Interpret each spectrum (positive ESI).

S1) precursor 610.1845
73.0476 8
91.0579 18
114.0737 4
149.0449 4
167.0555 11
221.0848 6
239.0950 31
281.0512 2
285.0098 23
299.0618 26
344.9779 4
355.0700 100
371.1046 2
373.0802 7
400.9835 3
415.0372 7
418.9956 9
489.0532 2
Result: Reads as siloxane background ion. RT = 497 s

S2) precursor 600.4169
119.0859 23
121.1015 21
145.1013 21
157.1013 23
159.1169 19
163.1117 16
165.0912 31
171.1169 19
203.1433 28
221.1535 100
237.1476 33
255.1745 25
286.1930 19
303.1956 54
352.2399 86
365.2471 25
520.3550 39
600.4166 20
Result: Fragments with one fitting formula: 171.1169 C13H15+, 163.1117 C11H15O+, 159.1169 C12H15+, 157.1013 C12H13+, 145.1013 C11H13+, 121.1015 C9H13+, 119.0859 C9H11+. No confident formula. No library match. RT = 491 s

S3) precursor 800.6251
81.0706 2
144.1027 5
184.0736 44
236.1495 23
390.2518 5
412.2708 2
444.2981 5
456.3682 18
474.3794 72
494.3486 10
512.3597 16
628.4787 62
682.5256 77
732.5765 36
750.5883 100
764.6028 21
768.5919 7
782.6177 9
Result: Mass differences fit 2 H2O to 764.6028. Fragments with one fitting formula: 144.1027 C7H14NO2+. No confident formula. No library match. RT = 494 s

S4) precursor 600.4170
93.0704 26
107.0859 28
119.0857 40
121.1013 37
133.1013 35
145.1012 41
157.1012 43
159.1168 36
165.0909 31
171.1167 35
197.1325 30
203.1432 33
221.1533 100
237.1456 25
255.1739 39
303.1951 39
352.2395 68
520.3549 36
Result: Fragments with one fitting formula: 171.1167 C13H15+, 159.1168 C12H15+, 157.1012 C12H13+, 145.1012 C11H13+, 133.1013 C10H13+, 121.1013 C9H13+, 119.0857 C9H11+, 107.0859 C8H11+, 93.0704 C7H9+. Tentative formulas, best first: C36H59NO4P+ (score 0.16, explains 96%). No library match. RT = 486 s

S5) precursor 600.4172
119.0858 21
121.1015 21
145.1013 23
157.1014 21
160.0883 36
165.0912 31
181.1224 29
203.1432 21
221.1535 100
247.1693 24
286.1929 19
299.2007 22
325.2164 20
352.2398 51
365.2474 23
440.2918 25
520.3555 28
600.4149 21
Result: Fragments with one fitting formula: 157.1014 C12H13+, 145.1013 C11H13+, 121.1015 C9H13+, 119.0858 C9H11+. Tentative formulas, best first: C36H59NO4P+ (score 0.23, explains 100%). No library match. RT = 495 s

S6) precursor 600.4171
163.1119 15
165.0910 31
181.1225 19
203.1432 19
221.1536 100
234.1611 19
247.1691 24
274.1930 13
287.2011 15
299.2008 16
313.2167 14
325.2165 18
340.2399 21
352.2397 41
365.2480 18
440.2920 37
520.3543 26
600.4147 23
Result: Fragments with one fitting formula: 163.1119 C11H15O+. Tentative formulas, best first: C36H59NO4P+ (score 0.20, explains 100%). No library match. RT = 498 s

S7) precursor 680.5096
58.0661 1
144.1019 2 C7H14NO2+
162.1127 1
236.1494 10 C10H22NO5+
424.2693 6 C23H38NO6+
442.2800 16 C23H40NO7+
456.3690 6 C26H50NO5+
474.3792 26 C26H52NO6+
495.2646 1
551.3289 1
607.3907 1
680.5096 100 precursor
Result: Ion formula probably C39H70NO8+. RT = 488 s

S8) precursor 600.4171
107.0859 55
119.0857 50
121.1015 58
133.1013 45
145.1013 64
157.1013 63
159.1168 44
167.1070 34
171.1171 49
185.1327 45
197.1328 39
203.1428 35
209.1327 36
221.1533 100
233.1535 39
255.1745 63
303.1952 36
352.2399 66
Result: Fragments with one fitting formula: 171.1171 C13H15+, 159.1168 C12H15+, 157.1013 C12H13+, 145.1013 C11H13+, 133.1013 C10H13+, 121.1015 C9H13+, 119.0857 C9H11+, 107.0859 C8H11+. Tentative formulas, best first: C36H59NO4P+ (score 0.21, explains 100%). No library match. RT = 490 s

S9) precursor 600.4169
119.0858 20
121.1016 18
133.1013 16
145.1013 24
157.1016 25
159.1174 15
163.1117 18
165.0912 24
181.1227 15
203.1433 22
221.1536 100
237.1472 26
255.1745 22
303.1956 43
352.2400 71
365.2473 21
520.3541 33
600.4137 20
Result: Fragments with one fitting formula: 163.1117 C11H15O+, 159.1174 C12H15+, 157.1016 C12H13+, 145.1013 C11H13+, 133.1013 C10H13+, 121.1016 C9H13+, 119.0858 C9H11+. No confident formula. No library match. RT = 492 s

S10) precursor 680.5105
58.0662 1
144.1018 2 C7H14NO2+
162.1130 1
200.1286 1
236.1495 9 C10H22NO5+
236.1727 1
262.2520 2
424.2690 6 C23H38NO6+
439.2040 1
442.2799 15 C23H40NO7+
456.3681 7 C26H50NO5+
474.3793 26 C26H52NO6+
495.2657 3
551.3292 3
607.3913 3
662.6112 1
663.4537 1
680.5095 100 precursor
Result: Ion formula probably C39H70NO8+. RT = 490 s

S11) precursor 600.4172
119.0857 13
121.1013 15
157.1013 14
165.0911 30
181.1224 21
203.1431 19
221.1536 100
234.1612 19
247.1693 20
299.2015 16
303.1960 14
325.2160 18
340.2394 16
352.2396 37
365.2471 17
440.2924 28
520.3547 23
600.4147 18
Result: Fragments with one fitting formula: 157.1013 C12H13+, 121.1013 C9H13+, 119.0857 C9H11+. Tentative formulas, best first: C36H59NO4P+ (score 0.21, explains 100%). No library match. RT = 497 s

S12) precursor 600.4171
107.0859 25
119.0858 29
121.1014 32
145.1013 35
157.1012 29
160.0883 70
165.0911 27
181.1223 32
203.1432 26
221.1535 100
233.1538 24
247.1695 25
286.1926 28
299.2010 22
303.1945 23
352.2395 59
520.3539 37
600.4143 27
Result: Fragments with one fitting formula: 157.1012 C12H13+, 145.1013 C11H13+, 121.1014 C9H13+, 119.0858 C9H11+, 107.0859 C8H11+. No confident formula. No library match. RT = 493 s

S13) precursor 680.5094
58.0660 1
144.1021 2 C7H14NO2+
162.1123 1
236.1492 9 C10H22NO5+
424.2688 5 C23H38NO6+
442.2801 15 C23H40NO7+
456.3684 7 C26H50NO5+
474.3791 26 C26H52NO6+
495.2676 1
551.3293 1
680.5094 100 precursor
Result: Ion formula probably C39H70NO8+. RT = 487 s

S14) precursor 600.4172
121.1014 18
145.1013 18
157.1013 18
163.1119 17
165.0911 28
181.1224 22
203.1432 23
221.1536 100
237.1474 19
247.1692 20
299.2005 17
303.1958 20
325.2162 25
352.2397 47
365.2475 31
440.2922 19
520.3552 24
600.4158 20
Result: Fragments with one fitting formula: 163.1119 C11H15O+, 157.1013 C12H13+, 145.1013 C11H13+, 121.1014 C9H13+. Tentative formulas, best first: C36H59NO4P+ (score 0.20, explains 96%). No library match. RT = 496 s

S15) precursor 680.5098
58.0660 1
60.0816 1
144.1021 3 C7H14NO2+
162.1124 1
236.1258 1
236.1493 10 C10H22NO5+
262.2531 1 C18H32N+
424.2690 5 C23H38NO6+
442.2800 15 C23H40NO7+
456.3681 7 C26H50NO5+
474.3792 25 C26H52NO6+
495.2649 2
551.3282 2
607.3953 1
663.4578 1
680.5095 100 precursor
Result: Ion formula probably C39H70NO8+. RT = 489 s

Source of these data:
Study organism: Viridiplantae
Mass spectrometer: Orbitrap Fusion
Setting: botanical garden, adult live plants
Dataset: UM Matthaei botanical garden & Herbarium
